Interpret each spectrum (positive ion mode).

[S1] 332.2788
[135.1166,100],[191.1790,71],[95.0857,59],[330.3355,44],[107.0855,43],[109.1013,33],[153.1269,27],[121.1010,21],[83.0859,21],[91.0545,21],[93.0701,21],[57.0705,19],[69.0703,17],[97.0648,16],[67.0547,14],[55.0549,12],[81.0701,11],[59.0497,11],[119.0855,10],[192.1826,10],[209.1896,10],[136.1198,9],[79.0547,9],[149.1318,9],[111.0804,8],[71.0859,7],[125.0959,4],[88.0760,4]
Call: Likely formula C18H34O4 ([M+NH4]+, ion C18H38NO4+). Confidence 0.87. tR 174 s.
Possible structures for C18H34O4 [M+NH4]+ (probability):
  CC(C)CC(C)(C#CC(C)(CC(C)C)OCCO)OCCO, p=29%
  something else, p=71%
Peak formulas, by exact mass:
  153.1269 C10H17O+
  149.1318 C11H17+
  135.1166 C10H15+
  125.0959 C8H13O+
  121.1010 C9H13+
  119.0855 C9H11+
  111.0804 C7H11O+
  109.1013 C8H13+
  107.0855 C8H11+
  97.0648 C6H9O+
  95.0857 C7H11+
  93.0701 C7H9+
  91.0545 C7H7+
  83.0859 C6H11+
  81.0701 C6H9+
  79.0547 C6H7+
  71.0859 C5H11+
  69.0703 C5H9+
  67.0547 C5H7+
  59.0497 C3H7O+
  57.0705 C4H9+
  55.0549 C4H7+

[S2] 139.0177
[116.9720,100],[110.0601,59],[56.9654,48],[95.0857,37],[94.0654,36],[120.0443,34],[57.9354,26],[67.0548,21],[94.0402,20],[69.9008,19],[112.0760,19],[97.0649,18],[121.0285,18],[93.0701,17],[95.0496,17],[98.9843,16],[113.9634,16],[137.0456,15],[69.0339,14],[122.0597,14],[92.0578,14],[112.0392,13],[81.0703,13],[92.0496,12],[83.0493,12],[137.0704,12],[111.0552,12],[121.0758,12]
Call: Low-mass fragments fit 92.0496 C6H6N+. Formula: undetermined. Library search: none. tR 171 s.

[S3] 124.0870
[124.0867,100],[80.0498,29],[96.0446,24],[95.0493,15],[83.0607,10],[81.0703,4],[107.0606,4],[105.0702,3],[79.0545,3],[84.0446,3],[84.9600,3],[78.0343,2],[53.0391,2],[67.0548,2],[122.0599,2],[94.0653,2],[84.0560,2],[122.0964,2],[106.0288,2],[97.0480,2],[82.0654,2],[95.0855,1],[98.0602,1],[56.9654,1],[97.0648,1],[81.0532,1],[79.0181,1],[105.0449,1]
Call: Ion formula C6H10N3+; adduct and structure open. tR 172 s.

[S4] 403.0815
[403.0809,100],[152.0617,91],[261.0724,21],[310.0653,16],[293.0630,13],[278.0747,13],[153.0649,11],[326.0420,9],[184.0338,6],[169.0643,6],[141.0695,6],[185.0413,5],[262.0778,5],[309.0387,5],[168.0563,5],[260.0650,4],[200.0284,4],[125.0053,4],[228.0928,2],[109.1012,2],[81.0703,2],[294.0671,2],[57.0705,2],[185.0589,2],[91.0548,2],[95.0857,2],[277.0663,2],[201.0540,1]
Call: Likely formula C24H18O2S2 ([M+H]+, ion C24H19O2S2+). Confidence 0.74. tR 166 s.
Possible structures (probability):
  1-(benzenesulfinyl)-4-[4-(benzenesulfinyl)phenyl]benzene, O=S(c1ccccc1)c1ccc(-c2ccc(S(=O)c3ccccc3)cc2)cc1 as [M+H]+, p=44%
  O=S(c1ccccc1)c1ccc([S+](=O)(c2ccccc2)c2ccccc2)cc1 as [M]+ (in silico), p=4%
  something else, p=52%
Peak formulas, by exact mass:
  403.0809 precursor
  293.0630 C18H13O2S+
  261.0724 C18H13S+
  185.0413 C12H9S+
  169.0643 C12H9O+
  152.0617 C12H8+•
  141.0695 C11H9+
  125.0053 C6H5OS+

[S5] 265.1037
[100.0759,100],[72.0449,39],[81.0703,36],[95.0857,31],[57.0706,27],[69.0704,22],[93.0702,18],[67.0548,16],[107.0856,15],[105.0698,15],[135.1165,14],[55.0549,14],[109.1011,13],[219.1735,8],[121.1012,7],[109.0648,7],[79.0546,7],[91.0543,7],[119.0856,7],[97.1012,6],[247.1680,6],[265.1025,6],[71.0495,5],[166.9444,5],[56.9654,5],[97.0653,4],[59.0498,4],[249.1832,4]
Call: Best ion formula, uncertain: C12H18NaO5+. This ion alone may not settle the call. Confidence 0.55. tR 168 s.
Peak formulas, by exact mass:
  265.1025 precursor
  135.1165 C10H15+
  121.1012 C9H13+
  119.0856 C9H11+
  109.1011 C8H13+
  109.0648 C7H9O+
  107.0856 C8H11+
  105.0698 C8H9+
  97.1012 C7H13+
  97.0653 C6H9O+
  95.0857 C7H11+
  93.0702 C7H9+
  91.0543 C7H7+
  81.0703 C6H9+
  79.0546 C6H7+
  71.0495 C4H7O+
  69.0704 C5H9+
  67.0548 C5H7+
  59.0498 C3H7O+
  57.0706 C4H9+
  55.0549 C4H7+

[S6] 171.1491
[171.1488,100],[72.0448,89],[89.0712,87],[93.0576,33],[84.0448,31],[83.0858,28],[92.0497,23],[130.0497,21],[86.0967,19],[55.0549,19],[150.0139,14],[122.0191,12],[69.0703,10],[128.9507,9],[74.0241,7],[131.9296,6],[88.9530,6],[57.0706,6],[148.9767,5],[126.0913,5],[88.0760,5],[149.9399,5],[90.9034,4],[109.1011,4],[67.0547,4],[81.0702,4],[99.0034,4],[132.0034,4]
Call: Likely formula C9H18N2O ([M+H]+, ion C9H19N2O+). Confidence 0.86. tR 167 s.
Possible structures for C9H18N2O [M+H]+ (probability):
  3-Cyclohexyl-1,1-dimethylurea, CN(C)C(=O)NC1CCCCC1, p=34%
  something else, p=66%
Peak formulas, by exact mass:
  171.1488 precursor
  126.0913 C7H12NO+
  109.1011 C8H13+
  93.0576 C6H7N+•
  92.0497 C6H6N+
  89.0712 C3H9N2O+
  88.0760 C4H10NO+
  86.0967 C5H12N+
  84.0448 C4H6NO+
  83.0858 C6H11+
  81.0702 C6H9+
  72.0448 C3H6NO+
  69.0703 C5H9+
  67.0547 C5H7+
  57.0706 C4H9+
  55.0549 C4H7+

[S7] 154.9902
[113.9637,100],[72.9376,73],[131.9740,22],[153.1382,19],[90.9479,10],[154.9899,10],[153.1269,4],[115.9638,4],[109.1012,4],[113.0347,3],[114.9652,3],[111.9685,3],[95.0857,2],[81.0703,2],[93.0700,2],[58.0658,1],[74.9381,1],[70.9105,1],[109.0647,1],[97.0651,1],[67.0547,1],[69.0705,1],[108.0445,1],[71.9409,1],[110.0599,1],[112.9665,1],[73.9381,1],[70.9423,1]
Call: Likely inorganic or metal-containing ion. Confidence 0.80. tR 166 s.

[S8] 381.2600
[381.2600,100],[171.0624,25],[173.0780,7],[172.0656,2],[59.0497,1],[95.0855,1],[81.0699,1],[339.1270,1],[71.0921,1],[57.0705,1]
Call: Best ion formula, uncertain: C20H38NaO5+. Confidence 0.67. tR 173 s.
Peak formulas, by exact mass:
  381.2600 precursor
  173.0780 C6H14NaO4+
  171.0624 C6H12NaO4+
  95.0855 C7H11+
  81.0699 C6H9+
  59.0497 C3H7O+

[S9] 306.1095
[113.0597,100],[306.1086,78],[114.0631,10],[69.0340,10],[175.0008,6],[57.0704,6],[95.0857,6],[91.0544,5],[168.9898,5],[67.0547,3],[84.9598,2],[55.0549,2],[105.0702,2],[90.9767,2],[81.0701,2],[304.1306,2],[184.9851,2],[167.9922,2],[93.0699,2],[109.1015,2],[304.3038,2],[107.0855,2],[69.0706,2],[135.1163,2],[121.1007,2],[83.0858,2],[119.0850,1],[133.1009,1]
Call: Tentative formulas, best first: C12H21NO6P+ (72% of fragment height). If C12H21NO6P+: fragments: 168.9898 C3H6O6P+, 113.0597 C6H9O2+, 95.0857 C7H11+, 91.0544 C7H7+, 69.0340 C4H5O+, 57.0704 C4H9+. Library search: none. tR 167 s.

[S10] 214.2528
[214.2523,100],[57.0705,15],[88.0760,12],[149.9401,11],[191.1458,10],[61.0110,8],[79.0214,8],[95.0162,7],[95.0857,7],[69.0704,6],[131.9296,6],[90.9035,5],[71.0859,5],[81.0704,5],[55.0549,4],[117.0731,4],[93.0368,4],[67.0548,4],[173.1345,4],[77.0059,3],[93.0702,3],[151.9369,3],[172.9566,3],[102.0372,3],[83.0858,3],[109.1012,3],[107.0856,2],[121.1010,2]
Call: Ion formula C14H32N+; adduct and structure open. tR 166 s.

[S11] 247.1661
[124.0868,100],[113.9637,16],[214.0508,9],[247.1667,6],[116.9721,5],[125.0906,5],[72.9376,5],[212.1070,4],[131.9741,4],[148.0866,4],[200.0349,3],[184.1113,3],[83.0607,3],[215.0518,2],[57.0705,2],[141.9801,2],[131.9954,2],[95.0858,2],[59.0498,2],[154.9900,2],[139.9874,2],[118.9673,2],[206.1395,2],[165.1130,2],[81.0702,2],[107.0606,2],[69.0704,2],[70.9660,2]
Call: Best ion formula, uncertain: C12H19N6+. This scan alone may not settle the call. Confidence 0.86. tR 173 s.
Peak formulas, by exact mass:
  247.1667 precursor
  148.0866 C8H10N3+
  124.0868 C6H10N3+

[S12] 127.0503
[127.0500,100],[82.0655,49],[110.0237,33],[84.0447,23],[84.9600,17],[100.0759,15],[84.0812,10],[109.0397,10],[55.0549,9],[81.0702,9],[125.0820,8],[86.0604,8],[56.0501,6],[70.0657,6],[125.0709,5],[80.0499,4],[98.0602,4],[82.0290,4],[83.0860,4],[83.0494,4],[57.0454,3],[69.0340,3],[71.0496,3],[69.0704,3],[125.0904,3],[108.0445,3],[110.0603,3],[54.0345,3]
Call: Likely formula C5H6N2O2 ([M+H]+, ion C5H7N2O2+). tR 167 s.

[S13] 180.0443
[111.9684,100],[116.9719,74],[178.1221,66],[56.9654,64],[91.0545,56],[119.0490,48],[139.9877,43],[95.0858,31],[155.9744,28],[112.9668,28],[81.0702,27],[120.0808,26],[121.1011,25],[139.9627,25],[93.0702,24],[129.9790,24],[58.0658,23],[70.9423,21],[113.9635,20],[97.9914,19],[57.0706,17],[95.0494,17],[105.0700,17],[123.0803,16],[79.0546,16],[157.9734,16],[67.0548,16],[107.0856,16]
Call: Low-mass fragments fit 105.0700 C8H9+, 67.0548 C5H7+, 58.0658 C3H8N+. Formula: undetermined. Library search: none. tR 174 s.

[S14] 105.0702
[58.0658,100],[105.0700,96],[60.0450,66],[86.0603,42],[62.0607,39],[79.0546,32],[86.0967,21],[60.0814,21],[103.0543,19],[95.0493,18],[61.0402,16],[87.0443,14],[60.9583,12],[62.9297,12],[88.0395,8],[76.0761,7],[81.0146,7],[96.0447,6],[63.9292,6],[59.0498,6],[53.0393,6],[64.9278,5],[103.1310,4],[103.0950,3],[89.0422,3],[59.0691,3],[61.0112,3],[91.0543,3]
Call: Low-mass fragments fit 103.0543 C8H7+, 79.0546 C6H7+, 53.0393 C4H5+. Formula: undetermined. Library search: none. tR 167 s.

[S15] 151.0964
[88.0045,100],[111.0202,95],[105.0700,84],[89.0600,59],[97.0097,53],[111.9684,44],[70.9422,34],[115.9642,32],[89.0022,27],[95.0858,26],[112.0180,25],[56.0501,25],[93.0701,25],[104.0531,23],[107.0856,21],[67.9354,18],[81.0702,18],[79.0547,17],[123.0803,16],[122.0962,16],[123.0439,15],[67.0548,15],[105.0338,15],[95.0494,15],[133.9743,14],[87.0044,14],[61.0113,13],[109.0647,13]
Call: Best ion formula, uncertain: C6H15O4+. Much of the strong signal is not assigned to this ion. tR 174 s.

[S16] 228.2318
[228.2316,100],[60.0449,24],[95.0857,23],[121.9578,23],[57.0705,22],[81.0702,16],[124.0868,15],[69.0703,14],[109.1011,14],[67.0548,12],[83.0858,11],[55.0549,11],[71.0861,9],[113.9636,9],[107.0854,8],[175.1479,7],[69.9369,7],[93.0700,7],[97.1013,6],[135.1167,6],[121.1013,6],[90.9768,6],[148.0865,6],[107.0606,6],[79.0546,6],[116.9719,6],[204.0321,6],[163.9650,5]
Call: Best ion formula, uncertain: C14H30NO+. Confidence 0.59. tR 173 s.
Peak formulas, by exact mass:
  228.2316 precursor
  121.1013 C9H13+
  109.1011 C8H13+
  107.0854 C8H11+
  97.1013 C7H13+
  95.0857 C7H11+
  93.0700 C7H9+
  83.0858 C6H11+
  81.0702 C6H9+
  79.0546 C6H7+
  71.0861 C5H11+
  69.0703 C5H9+
  67.0548 C5H7+
  60.0449 C2H6NO+
  57.0705 C4H9+
  55.0549 C4H7+

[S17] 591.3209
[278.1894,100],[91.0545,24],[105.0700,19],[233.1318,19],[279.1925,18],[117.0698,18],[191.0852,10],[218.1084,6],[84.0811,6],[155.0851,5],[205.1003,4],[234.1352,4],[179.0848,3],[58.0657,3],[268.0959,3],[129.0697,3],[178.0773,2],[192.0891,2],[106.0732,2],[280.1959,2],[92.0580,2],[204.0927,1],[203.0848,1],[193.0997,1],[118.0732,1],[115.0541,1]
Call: Best ion formula, uncertain: C38H43N2O4+. Confidence 0.71. tR 168 s.
Peak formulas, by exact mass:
  278.1894 C20H24N+
  233.1318 C18H17+
  205.1003 C16H13+
  191.0852 C15H11+
  155.0851 C12H11+
  117.0698 C9H9+
  105.0700 C8H9+
  91.0545 C7H7+
  84.0811 C5H10N+

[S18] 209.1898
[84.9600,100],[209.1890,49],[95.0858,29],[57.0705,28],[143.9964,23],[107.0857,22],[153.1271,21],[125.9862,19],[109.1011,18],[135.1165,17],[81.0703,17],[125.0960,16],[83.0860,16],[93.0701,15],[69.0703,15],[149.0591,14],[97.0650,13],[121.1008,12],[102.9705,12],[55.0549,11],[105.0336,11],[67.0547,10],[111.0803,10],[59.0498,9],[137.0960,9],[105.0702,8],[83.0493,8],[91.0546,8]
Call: Ion formula C14H25O+; adduct and structure open. Confidence 0.97. tR 173 s.
Possible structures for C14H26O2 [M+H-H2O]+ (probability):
  2,4,7,9-Tetramethyl-5-decyne-4,7-diol, CC(C)CC(C)(O)C#CC(C)(O)CC(C)C, p=30%
  something else, p=70%
Peak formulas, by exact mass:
  209.1890 precursor
  153.1271 C10H17O+
  137.0960 C9H13O+
  135.1165 C10H15+
  125.0960 C8H13O+
  121.1008 C9H13+
  111.0803 C7H11O+
  109.1011 C8H13+
  107.0857 C8H11+
  105.0702 C8H9+
  97.0650 C6H9O+
  95.0858 C7H11+
  93.0701 C7H9+
  91.0546 C7H7+
  83.0860 C6H11+
  83.0493 C5H7O+
  81.0703 C6H9+
  69.0703 C5H9+
  67.0547 C5H7+
  59.0498 C3H7O+
  57.0705 C4H9+
  55.0549 C4H7+

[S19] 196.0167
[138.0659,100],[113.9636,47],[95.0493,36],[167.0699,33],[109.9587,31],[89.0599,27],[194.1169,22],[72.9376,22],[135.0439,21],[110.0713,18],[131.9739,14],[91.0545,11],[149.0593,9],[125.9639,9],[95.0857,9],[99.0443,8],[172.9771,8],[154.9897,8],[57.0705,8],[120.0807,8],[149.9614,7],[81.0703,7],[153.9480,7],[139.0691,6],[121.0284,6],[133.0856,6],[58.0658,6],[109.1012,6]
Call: Low-mass fragments fit 95.0493 C6H7O+, 91.0545 C7H7+. Formula: undetermined. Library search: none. tR 173 s.

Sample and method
Acquired on: Q Exactive Plus
Run type: pooled QC
Method: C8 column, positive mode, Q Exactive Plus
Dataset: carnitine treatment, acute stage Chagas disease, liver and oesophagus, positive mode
